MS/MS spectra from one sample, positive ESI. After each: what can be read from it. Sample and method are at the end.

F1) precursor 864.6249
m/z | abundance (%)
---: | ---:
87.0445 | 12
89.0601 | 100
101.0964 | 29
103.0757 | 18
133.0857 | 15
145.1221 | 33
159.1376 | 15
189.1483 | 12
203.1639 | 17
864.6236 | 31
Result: By mass alone: 133.0857 C6H13O3+, 103.0757 C5H11O2+, 101.0964 C6H13O+, 89.0601 C4H9O2+, 87.0445 C4H7O2+. Often a marker: 133.0857 (polyethylene glycol unit), 89.0601 (polyethylene glycol unit); isomers are possible. RT 2.3 min.

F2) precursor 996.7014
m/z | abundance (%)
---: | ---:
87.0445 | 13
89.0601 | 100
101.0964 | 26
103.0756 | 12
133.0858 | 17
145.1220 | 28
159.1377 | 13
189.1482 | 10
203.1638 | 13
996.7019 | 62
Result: By mass alone: 133.0858 C6H13O3+, 103.0756 C5H11O2+, 101.0964 C6H13O+, 89.0601 C4H9O2+, 87.0445 C4H7O2+. Often a marker: 133.0858 (polyethylene glycol unit), 89.0601 (polyethylene glycol unit); isomers are possible. RT 2.1 min.

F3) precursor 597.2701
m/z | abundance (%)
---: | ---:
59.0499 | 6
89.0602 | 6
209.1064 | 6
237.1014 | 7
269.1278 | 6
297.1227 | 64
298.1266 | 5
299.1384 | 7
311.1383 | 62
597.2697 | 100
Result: Best ion formula, uncertain: C34H37N4O6+. RT 2.2 min.

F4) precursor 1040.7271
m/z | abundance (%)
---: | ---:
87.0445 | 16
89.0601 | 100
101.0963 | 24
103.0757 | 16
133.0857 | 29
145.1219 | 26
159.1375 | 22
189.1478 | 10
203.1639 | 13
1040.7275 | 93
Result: By mass alone: 103.0757 C5H11O2+, 101.0963 C6H13O+, 89.0601 C4H9O2+, 87.0445 C4H7O2+. Often a marker: 89.0601 (polyethylene glycol unit); isomers are possible. RT 2.1 min.

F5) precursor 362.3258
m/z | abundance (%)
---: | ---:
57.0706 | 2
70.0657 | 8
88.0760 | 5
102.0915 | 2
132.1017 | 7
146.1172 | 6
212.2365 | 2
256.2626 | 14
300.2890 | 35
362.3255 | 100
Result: The ion is C20H44NO4+. RT 2.2 min.

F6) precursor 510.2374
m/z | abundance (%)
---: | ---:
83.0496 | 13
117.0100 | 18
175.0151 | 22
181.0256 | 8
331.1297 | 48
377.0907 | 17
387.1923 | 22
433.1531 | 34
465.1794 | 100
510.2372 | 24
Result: By mass alone: 83.0496 C5H7O+. RT 2.2 min.

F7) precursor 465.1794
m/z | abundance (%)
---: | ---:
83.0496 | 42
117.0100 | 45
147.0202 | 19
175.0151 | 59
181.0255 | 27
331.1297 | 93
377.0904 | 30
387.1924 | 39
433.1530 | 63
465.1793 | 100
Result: Best ion formula, uncertain: C20H35O8P2+. This ion alone may not settle the call. RT 2.2 min.

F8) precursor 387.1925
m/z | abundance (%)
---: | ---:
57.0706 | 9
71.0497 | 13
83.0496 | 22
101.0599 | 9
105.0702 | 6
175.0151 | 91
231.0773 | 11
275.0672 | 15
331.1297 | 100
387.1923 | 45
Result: Best ion formula, uncertain: C21H27N2O5+. (p = 0.75). RT 2.2 min.
Annotated peaks: 57.0706 C4H9+; 71.0497 C4H7O+; 83.0496 C5H7O+; 101.0599 C5H9O2+; 105.0702 C8H9+; 231.0773 C12H11N2O3+; 275.0672 C13H11N2O5+; 331.1297 C17H19N2O5+ (C4H8 lost); 387.1923 precursor

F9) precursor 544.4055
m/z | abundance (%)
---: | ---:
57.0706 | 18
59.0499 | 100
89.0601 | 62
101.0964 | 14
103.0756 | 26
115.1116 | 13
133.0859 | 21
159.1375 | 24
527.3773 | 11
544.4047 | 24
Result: Best ion formula, uncertain: C26H58NO10+. This spectrum alone may not be enough to confirm it. (p = 0.59). RT 2.2 min.
Annotated peaks: 57.0706 C4H9+; 59.0499 C3H7O+; 89.0601 C4H9O2+; 101.0964 C6H13O+; 103.0756 C5H11O2+; 115.1116 C7H15O+; 133.0859 C6H13O3+; 159.1375 C9H19O2+; 544.4047 precursor

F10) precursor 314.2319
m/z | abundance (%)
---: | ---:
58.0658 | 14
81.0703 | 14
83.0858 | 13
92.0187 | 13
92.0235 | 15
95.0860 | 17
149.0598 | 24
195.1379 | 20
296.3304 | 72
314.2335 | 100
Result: Best ion formula, uncertain: C17H32NO4+. (p = 0.53). RT 2.3 min.
Annotated peaks: 58.0658 C3H8N+; 81.0703 C6H9+; 83.0858 C6H11+; 95.0860 C7H11+; 149.0598 C9H9O2+; 195.1379 C12H19O2+; 314.2335 precursor

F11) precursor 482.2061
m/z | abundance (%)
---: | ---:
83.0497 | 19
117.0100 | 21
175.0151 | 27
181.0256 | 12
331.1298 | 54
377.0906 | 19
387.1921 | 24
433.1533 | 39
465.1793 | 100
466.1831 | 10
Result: Best ion formula, uncertain: C20H38NO8P2+. RT 2.2 min.

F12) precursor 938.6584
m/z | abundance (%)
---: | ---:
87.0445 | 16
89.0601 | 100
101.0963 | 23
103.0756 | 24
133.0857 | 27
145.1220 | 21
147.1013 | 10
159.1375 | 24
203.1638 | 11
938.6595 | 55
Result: Best ion formula, uncertain: C45H96NO18+. (p = 0.56). RT 2.1 min.
Annotated peaks: 87.0445 C4H7O2+; 89.0601 C4H9O2+; 101.0963 C6H13O+; 103.0756 C5H11O2+; 133.0857 C6H13O3+; 145.1220 C8H17O2+; 147.1013 C7H15O3+; 159.1375 C9H19O2+; 203.1638 C11H23O3+; 938.6595 precursor

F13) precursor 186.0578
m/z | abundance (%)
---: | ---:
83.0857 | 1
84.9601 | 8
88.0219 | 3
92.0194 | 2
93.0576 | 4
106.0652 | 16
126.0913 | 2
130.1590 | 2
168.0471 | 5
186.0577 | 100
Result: Best ion formula, uncertain: C8H12NO2S+. (p = 0.62). RT 2.2 min.
Annotated peaks: 83.0857 C6H11+; 88.0219 C3H6NS+ (C5H6O2 lost); 93.0576 C6H7N+•; 106.0652 C7H8N+ (CH4O2S lost); 126.0913 C7H12NO+ (COS lost); 186.0577 precursor

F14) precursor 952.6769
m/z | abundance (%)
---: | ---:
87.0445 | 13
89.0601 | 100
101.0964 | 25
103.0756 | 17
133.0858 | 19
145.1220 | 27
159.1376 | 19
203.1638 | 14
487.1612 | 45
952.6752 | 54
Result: By mass alone: 133.0858 C6H13O3+, 103.0756 C5H11O2+, 101.0964 C6H13O+, 89.0601 C4H9O2+, 87.0445 C4H7O2+. Often a marker: 133.0858 (polyethylene glycol unit), 89.0601 (polyethylene glycol unit); isomers are possible. RT 2.2 min.

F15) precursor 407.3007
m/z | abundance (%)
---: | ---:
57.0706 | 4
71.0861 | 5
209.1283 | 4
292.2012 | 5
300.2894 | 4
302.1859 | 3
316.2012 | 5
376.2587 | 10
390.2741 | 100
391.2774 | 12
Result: Ion C22H39N4O3+, likely [M+NH4]+ of C22H35N3O3; structure open. RT 2.1 min.

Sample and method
Sample origin: Homo sapiens
Instrument: Q-Exactive MS
Study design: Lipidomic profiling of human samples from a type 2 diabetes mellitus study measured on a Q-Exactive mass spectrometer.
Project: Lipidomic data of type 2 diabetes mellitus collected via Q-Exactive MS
